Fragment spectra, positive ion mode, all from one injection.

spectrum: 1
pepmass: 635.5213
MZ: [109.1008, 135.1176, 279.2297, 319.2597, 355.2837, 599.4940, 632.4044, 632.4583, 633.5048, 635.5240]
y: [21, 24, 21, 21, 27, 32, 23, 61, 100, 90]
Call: Ion formula probably C39H71O6+. This scan alone may not settle the call. It comes off at 10.9 min.

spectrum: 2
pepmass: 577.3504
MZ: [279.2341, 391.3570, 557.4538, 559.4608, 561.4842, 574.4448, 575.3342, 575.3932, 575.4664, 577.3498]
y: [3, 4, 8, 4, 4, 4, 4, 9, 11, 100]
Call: Ion formula probably C34H50NaO6+. Another ion of the same compound would help confirm this. It comes off at 10.9 min.

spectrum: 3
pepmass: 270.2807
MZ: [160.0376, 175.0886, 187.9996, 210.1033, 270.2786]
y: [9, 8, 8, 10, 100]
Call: Ion formula probably C17H36NO+. This scan alone may not settle the call. It comes off at 10.9 min.

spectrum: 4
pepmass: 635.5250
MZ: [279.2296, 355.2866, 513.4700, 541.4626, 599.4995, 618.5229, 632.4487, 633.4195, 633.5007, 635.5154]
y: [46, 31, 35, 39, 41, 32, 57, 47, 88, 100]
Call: No annotation. It comes off at 10.9 min.

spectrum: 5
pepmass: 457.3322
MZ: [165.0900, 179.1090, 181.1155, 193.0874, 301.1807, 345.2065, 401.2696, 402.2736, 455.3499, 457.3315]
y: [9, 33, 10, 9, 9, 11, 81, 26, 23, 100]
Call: Ion formula probably C29H45O4+. Estimated probability 0.84. It comes off at 10.9 min.
Peak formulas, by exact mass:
- m/z 193.0874 C11H13O3+
- m/z 301.1807 C19H25O3+
- m/z 345.2065 C21H29O4+
- m/z 401.2696 C25H37O4+ (C4H8 lost)
- m/z 457.3315 C29H45O4+ precursor

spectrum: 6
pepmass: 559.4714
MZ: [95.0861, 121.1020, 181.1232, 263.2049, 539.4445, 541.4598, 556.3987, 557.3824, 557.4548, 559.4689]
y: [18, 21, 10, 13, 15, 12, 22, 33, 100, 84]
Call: Ion formula probably C36H63O4+. It comes off at 10.9 min.

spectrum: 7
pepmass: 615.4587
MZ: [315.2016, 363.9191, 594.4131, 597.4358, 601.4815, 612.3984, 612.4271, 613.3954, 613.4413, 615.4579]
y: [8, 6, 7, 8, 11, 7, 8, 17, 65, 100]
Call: Ion formula probably C36H64NaO6+. It comes off at 10.9 min.

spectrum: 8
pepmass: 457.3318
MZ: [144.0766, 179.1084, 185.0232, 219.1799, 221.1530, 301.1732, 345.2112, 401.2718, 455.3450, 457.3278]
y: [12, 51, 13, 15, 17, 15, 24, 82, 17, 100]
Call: Losses from the precursor: C4H8 to 401.2718. It comes off at 11.0 min.

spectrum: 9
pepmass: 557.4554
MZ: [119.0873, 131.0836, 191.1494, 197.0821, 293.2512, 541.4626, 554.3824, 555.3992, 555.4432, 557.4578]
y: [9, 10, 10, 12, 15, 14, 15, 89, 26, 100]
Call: Ion formula probably C36H61O4+. This scan alone may not settle the call. It comes off at 11.0 min.

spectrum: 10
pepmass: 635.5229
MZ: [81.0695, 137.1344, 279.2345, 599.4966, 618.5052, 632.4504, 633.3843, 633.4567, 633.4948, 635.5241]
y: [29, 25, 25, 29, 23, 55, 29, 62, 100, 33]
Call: Ion formula probably C39H71O6+. This scan alone may not settle the call. Much of the strong signal is not assigned to this ion. It comes off at 11.0 min.

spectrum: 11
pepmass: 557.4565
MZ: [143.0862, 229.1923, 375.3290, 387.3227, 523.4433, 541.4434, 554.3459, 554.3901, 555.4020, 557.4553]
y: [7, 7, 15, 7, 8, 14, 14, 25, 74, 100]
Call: Ion formula probably C36H61O4+. It comes off at 11.0 min.

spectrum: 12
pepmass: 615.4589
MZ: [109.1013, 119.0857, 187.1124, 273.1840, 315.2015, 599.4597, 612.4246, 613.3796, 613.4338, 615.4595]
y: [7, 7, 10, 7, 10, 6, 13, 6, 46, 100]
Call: Ion formula probably C36H64NaO6+. This scan alone may not settle the call. It comes off at 11.0 min.

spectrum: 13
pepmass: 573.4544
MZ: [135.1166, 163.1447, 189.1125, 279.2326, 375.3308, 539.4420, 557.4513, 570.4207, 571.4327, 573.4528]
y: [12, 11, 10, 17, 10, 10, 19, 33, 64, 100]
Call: Low-mass fragments fit 135.1166 C10H15+. It comes off at 11.0 min.

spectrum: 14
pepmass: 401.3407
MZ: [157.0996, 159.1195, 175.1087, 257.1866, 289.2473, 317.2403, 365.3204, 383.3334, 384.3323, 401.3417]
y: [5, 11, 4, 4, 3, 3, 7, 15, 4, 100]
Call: The ion is C27H45O2+. It comes off at 11.0 min.

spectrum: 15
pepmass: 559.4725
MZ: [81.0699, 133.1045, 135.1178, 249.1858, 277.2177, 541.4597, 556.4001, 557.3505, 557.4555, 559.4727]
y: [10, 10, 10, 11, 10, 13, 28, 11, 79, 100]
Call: The ion is C36H63O4+. It comes off at 11.0 min.

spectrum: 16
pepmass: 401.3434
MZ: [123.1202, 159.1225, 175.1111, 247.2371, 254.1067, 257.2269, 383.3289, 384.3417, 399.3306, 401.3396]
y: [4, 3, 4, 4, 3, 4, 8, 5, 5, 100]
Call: Ion formula probably C27H45O2+. It comes off at 11.0 min.

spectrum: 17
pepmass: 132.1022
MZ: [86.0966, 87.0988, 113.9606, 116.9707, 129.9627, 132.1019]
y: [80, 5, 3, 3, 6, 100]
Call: Tentatively Leucine, CC(C)CC(N)C(=O)O or a related isomer (C6H13NO2, [M+H]+). Class: Carboxylic acids and derivatives. Estimated probability 0.61. It comes off at 11.0 min.
Candidates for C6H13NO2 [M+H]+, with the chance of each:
- Leucine, CC(C)CC(N)C(=O)O, p=0.61
- Isoleucine, CCC(C)C(N)C(=O)O, p=0.07
- not listed, p=0.32
Peak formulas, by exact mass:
- m/z 86.0966 C5H12N+ (CH2O2 lost)
- m/z 132.1019 C6H14NO2+ precursor

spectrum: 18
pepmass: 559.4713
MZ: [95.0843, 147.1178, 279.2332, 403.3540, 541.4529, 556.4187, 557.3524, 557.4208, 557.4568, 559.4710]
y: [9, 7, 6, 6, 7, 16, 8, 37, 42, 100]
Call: Ion formula probably C36H63O4+. It comes off at 11.0 min.

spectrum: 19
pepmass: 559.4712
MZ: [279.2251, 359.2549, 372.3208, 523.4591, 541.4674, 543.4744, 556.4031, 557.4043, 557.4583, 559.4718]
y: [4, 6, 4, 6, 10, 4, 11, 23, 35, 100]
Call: Ion formula probably C36H63O4+. It comes off at 11.1 min.

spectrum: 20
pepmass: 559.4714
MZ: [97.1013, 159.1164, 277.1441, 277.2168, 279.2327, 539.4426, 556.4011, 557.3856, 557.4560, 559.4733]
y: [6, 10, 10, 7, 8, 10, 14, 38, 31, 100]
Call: Ion formula probably C36H63O4+. This scan alone may not settle the call. It comes off at 11.1 min.

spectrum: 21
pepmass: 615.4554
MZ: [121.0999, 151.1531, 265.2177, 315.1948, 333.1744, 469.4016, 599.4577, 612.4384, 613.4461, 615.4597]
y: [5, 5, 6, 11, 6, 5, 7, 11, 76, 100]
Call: Ion formula probably C36H64NaO6+. This scan alone may not settle the call. It comes off at 11.1 min.

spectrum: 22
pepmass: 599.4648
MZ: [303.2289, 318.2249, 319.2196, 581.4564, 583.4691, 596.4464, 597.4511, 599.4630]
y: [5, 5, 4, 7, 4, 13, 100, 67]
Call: Ion formula probably C36H64NaO5+. Another ion of the same compound would help confirm this. It comes off at 11.1 min.

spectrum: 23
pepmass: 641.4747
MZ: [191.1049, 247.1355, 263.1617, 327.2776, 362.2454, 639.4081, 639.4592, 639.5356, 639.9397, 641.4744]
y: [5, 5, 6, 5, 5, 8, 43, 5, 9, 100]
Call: Ion formula probably C40H65O6+. This scan alone may not settle the call. It comes off at 11.1 min.

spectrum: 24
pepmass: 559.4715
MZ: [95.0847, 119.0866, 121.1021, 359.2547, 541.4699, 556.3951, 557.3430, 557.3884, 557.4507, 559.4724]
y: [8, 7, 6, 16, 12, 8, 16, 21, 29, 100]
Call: Ion formula probably C36H63O4+. It comes off at 11.1 min.

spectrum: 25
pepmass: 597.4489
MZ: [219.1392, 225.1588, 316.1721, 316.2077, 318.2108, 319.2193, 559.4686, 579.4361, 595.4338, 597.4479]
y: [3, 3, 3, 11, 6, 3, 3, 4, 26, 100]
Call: Ion formula probably C36H62NaO5+. Another ion of the same compound would help confirm this. It comes off at 11.1 min.

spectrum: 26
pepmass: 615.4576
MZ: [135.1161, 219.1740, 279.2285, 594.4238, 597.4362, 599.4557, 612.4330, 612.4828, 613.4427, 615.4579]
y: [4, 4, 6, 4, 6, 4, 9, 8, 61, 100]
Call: Ion formula probably C36H64NaO6+. This scan alone may not settle the call. It comes off at 11.1 min.

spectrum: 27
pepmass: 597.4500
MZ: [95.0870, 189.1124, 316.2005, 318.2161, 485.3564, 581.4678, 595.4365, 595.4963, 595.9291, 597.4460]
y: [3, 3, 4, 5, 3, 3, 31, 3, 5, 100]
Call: Ion formula probably C36H62NaO5+. Another ion of the same compound would help confirm this. It comes off at 11.2 min.

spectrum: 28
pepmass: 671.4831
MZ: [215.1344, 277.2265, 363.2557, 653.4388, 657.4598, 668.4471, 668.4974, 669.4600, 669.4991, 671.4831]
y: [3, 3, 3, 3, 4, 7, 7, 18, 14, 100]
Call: No annotation. It comes off at 11.2 min.

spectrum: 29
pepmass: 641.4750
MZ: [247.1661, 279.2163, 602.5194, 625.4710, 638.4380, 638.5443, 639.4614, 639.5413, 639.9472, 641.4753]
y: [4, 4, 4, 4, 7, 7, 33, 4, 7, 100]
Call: Ion formula probably C40H65O6+. This scan alone may not settle the call. It comes off at 11.2 min.

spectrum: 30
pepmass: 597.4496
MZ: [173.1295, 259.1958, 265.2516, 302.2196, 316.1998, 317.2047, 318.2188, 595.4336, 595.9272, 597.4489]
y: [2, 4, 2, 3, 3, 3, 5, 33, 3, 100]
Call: Ion formula probably C36H62NaO5+. Another ion of the same compound would help confirm this. It comes off at 11.2 min.

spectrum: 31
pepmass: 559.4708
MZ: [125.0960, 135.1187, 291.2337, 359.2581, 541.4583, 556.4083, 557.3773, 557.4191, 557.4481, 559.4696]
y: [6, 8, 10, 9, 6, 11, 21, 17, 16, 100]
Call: Ion formula probably C36H63O4+. It comes off at 11.2 min.

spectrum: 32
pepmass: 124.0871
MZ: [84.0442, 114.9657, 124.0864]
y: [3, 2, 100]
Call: The ion is C6H10N3+. This scan alone may not settle the call. It comes off at 11.2 min.

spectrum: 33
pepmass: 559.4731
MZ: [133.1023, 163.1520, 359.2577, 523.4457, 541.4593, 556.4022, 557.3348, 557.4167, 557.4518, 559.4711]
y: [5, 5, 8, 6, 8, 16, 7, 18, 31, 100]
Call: Ion formula probably C36H63O4+. It comes off at 11.2 min.

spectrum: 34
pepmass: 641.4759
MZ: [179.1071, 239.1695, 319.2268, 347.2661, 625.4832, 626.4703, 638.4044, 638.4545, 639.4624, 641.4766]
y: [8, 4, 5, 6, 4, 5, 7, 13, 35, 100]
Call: Ion formula probably C40H65O6+. This scan alone may not settle the call. It comes off at 11.2 min.

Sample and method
Source: Mus musculus
Instrument: maXis
Preparation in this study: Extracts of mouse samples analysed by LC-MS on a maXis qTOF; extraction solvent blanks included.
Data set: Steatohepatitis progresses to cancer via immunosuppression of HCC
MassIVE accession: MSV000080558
